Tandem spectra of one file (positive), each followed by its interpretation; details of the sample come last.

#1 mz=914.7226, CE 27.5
- 67.055 = 0.35 "C5H7+"
- 69.070 = 0.23 "C5H9+"
- 79.055 = 0.26 "C6H7+"
- 81.070 = 1.00 "C6H9+"
- 83.086 = 0.39 "C6H11+"
- 91.948 = 0.52
- 91.953 = 0.57
- 93.070 = 0.41 "C7H9+"
- 95.086 = 0.77 "C7H11+"
- 105.070 = 0.29 "C8H9+"
- 109.101 = 0.47 "C8H13+"
- 119.086 = 0.36 "C9H11+"
- 121.103 = 0.37
- 133.102 = 0.32 "C10H13+"
- 135.117 = 0.47 "C10H15+"
- 145.102 = 0.35 "C11H13+"
- 159.117 = 0.31 "C12H15+"
- 181.051 = 0.28 "C9H9O4+"
- 181.068 = 0.33
- 230.762 = 0.26
- 240.069 = 0.24
- 263.239 = 0.40 "C18H31O+"
- 279.901 = 0.28
- 303.781 = 0.31
- 441.320 = 0.30
- 687.577 = 0.32 "C47H75O3+"
- 766.611 = 0.43 "C52H80NO3+"
Call: Ion formula probably C59H96NO6+. The spectrum may be mixed. Retention time: 18.0 min.

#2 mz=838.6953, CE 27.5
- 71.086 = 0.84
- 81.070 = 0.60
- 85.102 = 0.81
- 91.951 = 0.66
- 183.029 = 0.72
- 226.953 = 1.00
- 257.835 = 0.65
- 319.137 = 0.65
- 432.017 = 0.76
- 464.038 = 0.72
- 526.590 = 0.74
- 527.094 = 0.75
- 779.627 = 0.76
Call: Composition C53H92NO6+; not identified further. This scan alone may not settle the call. Retention time: 18.1 min.

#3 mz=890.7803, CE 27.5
- 67.055 = 0.46 "C5H7+"
- 81.070 = 0.46 "C6H9+"
- 91.952 = 1.00
- 95.086 = 0.36 "C7H11+"
- 105.071 = 0.31 "C8H9+"
- 135.118 = 0.56 "C10H15+"
- 142.148 = 0.33
- 261.222 = 0.47 "C18H29O+"
- 575.506 = 0.42 "C37H67O4+"
- 599.504 = 0.42
Call: Ion formula probably C55H104NO7+. Likely class: Glycerolipids. This ion alone may not settle the call. Retention time: 18.1 min.

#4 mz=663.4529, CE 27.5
- 91.950 = 0.29
- 91.955 = 0.09
- 255.984 = 0.11
- 439.204 = 0.17 "C26H32O4P+"
- 463.303 = 0.10
- 495.268 = 1.00 "C30H40O4P+"
- 513.611 = 0.11
- 551.333 = 0.46 "C34H48O4P+"
Call: Likely Tris(2,4-di-tert-butylphenyl)phosphate, CC(C)(C)c1ccc(OP(=O)(Oc2ccc(C(C)(C)C)cc2C(C)(C)C)Oc2ccc(C(C)(C)C)cc2C(C)(C)C)c(C(C)(C)C)c1 or a close isomer (C42H63O4P, [M+H]+). Retention time: 18.1 min.
Candidates for C42H63O4P [M+H]+, with the chance of each: Tris(2,4-di-tert-butylphenyl)phosphate, CC(C)(C)c1ccc(OP(=O)(Oc2ccc(C(C)(C)C)cc2C(C)(C)C)Oc2ccc(C(C)(C)C)cc2C(C)(C)C)c(C(C)(C)C)c1 (0.38) | tris(3,5-ditert-butylphenyl) phosphate, CC(C)(C)c1cc(OP(=O)(Oc2cc(C(C)(C)C)cc(C(C)(C)C)c2)Oc2cc(C(C)(C)C)cc(C(C)(C)C)c2)cc(C(C)(C)C)c1 (0.07) | none of these (0.55)

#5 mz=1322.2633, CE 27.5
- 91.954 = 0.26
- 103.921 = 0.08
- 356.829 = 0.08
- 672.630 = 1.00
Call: Ion formula probably C84H166N2NaO6+. This ion alone may not settle the call. Some main peaks are unassigned, so the spectrum may be mixed. Retention time: 18.1 min.

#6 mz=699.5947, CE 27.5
- 53.964 = 0.05
- 57.068 = 0.06
- 57.070 = 0.34 "C4H9+"
- 71.086 = 0.36 "C5H11+"
- 73.029 = 0.13 "C3H5O2+"
- 83.086 = 0.10 "C6H11+"
- 85.101 = 0.23 "C6H13+"
- 89.006 = 0.06 "C3H5OS+"
- 91.952 = 0.21
- 93.109 = 0.07
- 97.102 = 0.10 "C7H13+"
- 99.117 = 0.07 "C7H15+"
- 105.001 = 1.00 "C3H5O2S+"
- 111.117 = 0.07 "C8H15+"
- 125.133 = 0.06 "C9H17+"
- 269.925 = 0.06
- 429.306 = 0.10 "C24H45O4S+"
- 483.732 = 0.07
- 498.771 = 0.07
Call: Ion formula probably C42H83O5S+. Retention time: 18.1 min.
Candidates for C42H82O5S [M+H]+, with the chance of each: octadecyl 3-(3-octadecoxy-3-oxopropyl)sulfinylpropanoate, CCCCCCCCCCCCCCCCCCOC(=O)CCS(=O)CCC(=O)OCCCCCCCCCCCCCCCCCC (0.13) | CCCCCCCCCCCCCCCCCCOC(=O)CCSCCC(=O)OCCCCCCCCCCCCCCCCCCO (in silico) (0.04) | CC(C)CCCCCCCCCCCCCCCOC(=O)CC[S+]([O-])CCC(=O)OCCCCCCCCCCCCCCCC(C)C (in silico) (0.04) | none of these (0.79)

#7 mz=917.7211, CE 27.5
- 67.055 = 0.03 "C5H7+"
- 81.070 = 0.04 "C6H9+"
- 91.948 = 0.06
- 91.954 = 0.06
- 93.070 = 0.03 "C7H9+"
- 95.086 = 0.04 "C7H11+"
- 101.963 = 0.04
- 101.969 = 0.06
- 121.101 = 0.03 "C9H13+"
- 317.209 = 0.30 "C18H30NaO3+"
- 388.965 = 0.03
- 623.497 = 0.03
- 635.466 = 0.27
- 637.477 = 0.15
- 917.724 = 1.00 "C57H98NaO7+ precursor"
Call: Ion formula probably C57H98NaO7+. Retention time: 18.2 min.

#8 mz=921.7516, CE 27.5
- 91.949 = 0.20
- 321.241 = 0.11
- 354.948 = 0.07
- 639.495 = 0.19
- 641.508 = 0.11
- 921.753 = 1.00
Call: Composition C57H102NaO7+; not identified further. This scan alone may not settle the call. Retention time: 18.2 min.

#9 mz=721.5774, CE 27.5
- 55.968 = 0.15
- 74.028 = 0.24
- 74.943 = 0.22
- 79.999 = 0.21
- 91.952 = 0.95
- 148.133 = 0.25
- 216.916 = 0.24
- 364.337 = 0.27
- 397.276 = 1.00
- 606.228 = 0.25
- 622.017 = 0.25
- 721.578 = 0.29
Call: Ion formula probably C42H82NaO5S+. This ion alone may not settle the call. Some main peaks are unassigned, so the spectrum may be mixed. Retention time: 18.2 min.

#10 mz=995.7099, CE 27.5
- 72.884 = 0.04
- 79.054 = 0.10 "C6H7+"
- 81.070 = 0.11 "C6H9+"
- 91.055 = 0.13 "C7H7+"
- 91.954 = 0.18
- 93.070 = 0.11 "C7H9+"
- 95.086 = 0.06 "C7H11+"
- 103.026 = 0.05
- 105.070 = 0.05 "C8H9+"
- 117.070 = 0.09 "C9H9+"
- 119.086 = 0.06 "C9H11+"
- 121.102 = 0.09 "C9H13+"
- 131.086 = 0.09 "C10H11+"
- 133.101 = 0.06 "C10H13+"
- 145.102 = 0.07 "C11H13+"
- 203.939 = 0.05
- 203.993 = 0.04
- 240.094 = 0.05
- 351.231 = 0.13
- 645.482 = 0.12
- 667.473 = 0.60
- 691.470 = 0.11
- 693.484 = 0.17 "C45H66NaO4+"
- 717.483 = 0.14 "C47H66NaO4+"
- 740.653 = 0.05
- 920.102 = 0.05
- 959.943 = 0.05
- 995.713 = 1.00 "C65H96NaO6+ precursor"
Call: Ion formula probably C65H96NaO6+. Retention time: 18.3 min.

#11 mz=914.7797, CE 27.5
- 67.055 = 0.49 "C5H7+"
- 69.070 = 0.21 "C5H9+"
- 71.086 = 0.30 "C5H11+"
- 79.055 = 0.22 "C6H7+"
- 81.070 = 0.75 "C6H9+"
- 83.086 = 0.25 "C6H11+"
- 91.950 = 0.38
- 93.070 = 0.42 "C7H9+"
- 95.086 = 0.79 "C7H11+"
- 97.102 = 0.21 "C7H13+"
- 99.081 = 0.33 "C6H11O+"
- 107.086 = 0.32 "C8H11+"
- 109.102 = 0.51 "C8H13+"
- 119.086 = 0.22 "C9H11+"
- 121.102 = 0.29 "C9H13+"
- 123.118 = 0.31 "C9H15+"
- 131.087 = 0.21 "C10H11+"
- 133.102 = 0.26 "C10H13+"
- 135.118 = 0.34 "C10H15+"
- 147.117 = 0.57 "C11H15+"
- 163.149 = 0.23 "C12H19+"
- 165.129 = 0.18 "C11H17O+"
- 265.255 = 0.17 "C18H33O+"
- 279.233 = 0.41 "C18H31O2+"
- 569.460 = 0.21 "C37H61O4+"
- 601.520 = 1.00 "C39H69O4+"
- 615.500 = 0.53 "C39H67O5+"
- 617.516 = 0.74 "C39H69O5+"
Call: Ion formula probably C57H104NO7+. Retention time: 18.3 min.

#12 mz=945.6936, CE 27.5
- 67.055 = 0.08 "C5H7+"
- 69.070 = 0.03 "C5H9+"
- 79.055 = 0.05 "C6H7+"
- 81.070 = 0.08 "C6H9+"
- 91.055 = 0.08 "C7H7+"
- 91.954 = 0.05
- 93.070 = 0.07 "C7H9+"
- 95.086 = 0.10 "C7H11+"
- 105.071 = 0.06 "C8H9+"
- 105.078 = 0.05
- 107.086 = 0.05 "C8H11+"
- 109.102 = 0.04 "C8H13+"
- 117.071 = 0.03 "C9H9+"
- 119.086 = 0.07 "C9H11+"
- 121.102 = 0.05 "C9H13+"
- 131.087 = 0.05 "C10H11+"
- 133.102 = 0.03 "C10H13+"
- 145.102 = 0.03 "C11H13+"
- 325.214 = 0.06 "C20H30NaO2+"
- 337.275 = 0.08
- 595.466 = 0.03
- 617.456 = 0.09
- 621.490 = 0.10
- 643.472 = 0.39
- 665.458 = 0.12
- 667.472 = 0.04
- 669.489 = 0.07
- 945.698 = 1.00 "C61H94NaO6+ precursor"
Call: Ion formula probably C61H94NaO6+. Retention time: 18.3 min.

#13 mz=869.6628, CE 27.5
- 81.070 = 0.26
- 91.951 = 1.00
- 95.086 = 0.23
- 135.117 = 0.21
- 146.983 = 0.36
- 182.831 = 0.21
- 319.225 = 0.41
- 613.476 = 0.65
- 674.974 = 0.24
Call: Composition C55H90NaO6+; not identified further. This ion alone may not settle the call. The spectrum may be mixed. Retention time: 18.3 min.

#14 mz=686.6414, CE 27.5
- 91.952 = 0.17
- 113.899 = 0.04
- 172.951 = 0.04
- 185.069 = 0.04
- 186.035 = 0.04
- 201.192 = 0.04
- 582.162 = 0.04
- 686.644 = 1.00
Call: Ion formula probably C43H85NNaO3+. This ion alone may not settle the call. Retention time: 18.3 min.

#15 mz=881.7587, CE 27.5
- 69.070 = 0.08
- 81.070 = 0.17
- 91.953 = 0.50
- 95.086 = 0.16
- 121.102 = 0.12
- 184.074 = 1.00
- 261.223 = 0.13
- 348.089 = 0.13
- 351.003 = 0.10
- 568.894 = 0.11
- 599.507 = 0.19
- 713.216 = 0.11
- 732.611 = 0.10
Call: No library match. No formula scored well. Low-mass fragments fit 121.102 C9H13+, 95.086 C7H11+, 81.070 C6H9+, 69.070 C5H9+. Retention time: 18.3 min.

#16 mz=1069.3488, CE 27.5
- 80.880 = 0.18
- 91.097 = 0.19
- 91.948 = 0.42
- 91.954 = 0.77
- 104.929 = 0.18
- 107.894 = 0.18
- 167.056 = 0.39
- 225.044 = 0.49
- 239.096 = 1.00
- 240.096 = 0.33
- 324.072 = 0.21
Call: Likely siloxane background ion. This scan alone may not settle the call. Retention time: 18.3 min.

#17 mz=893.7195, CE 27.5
- 91.950 = 0.13
- 91.955 = 0.06
- 126.842 = 0.03
- 254.904 = 0.03
- 293.210 = 0.12
- 319.226 = 0.25
- 544.600 = 0.03
- 611.467 = 0.06
- 613.483 = 0.20
- 637.484 = 0.12 "C39H66NaO5+"
- 893.723 = 1.00 "C55H98NaO7+ precursor"
Call: Ion formula probably C55H98NaO7+. Retention time: 18.4 min.

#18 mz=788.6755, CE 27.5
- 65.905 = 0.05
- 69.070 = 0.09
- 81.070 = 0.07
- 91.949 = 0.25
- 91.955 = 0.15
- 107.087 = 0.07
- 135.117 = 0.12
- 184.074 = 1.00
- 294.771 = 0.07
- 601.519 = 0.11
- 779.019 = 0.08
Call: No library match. No formula scored well. Low-mass fragments fit 135.117 C10H15+, 107.087 C8H11+, 81.070 C6H9+, 69.070 C5H9+. Retention time: 18.4 min.

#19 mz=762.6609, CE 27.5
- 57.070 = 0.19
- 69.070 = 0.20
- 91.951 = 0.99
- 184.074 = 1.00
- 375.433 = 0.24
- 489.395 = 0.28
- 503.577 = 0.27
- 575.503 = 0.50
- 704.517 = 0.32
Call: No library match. No formula scored well. Low-mass fragments fit 69.070 C5H9+, 57.070 C4H9+. Retention time: 18.4 min.

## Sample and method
Species: Mus musculus
Mass spectrometer: Thermo Q Exactive Orbitrap
Run details: medium: control diet; treatment: dimethyl fumarate; material: blood plasma; sample source: Plasma; chromatography: Reversed phase; Thermo Acclaim C30 (150 x 2.1mm,3um)
Data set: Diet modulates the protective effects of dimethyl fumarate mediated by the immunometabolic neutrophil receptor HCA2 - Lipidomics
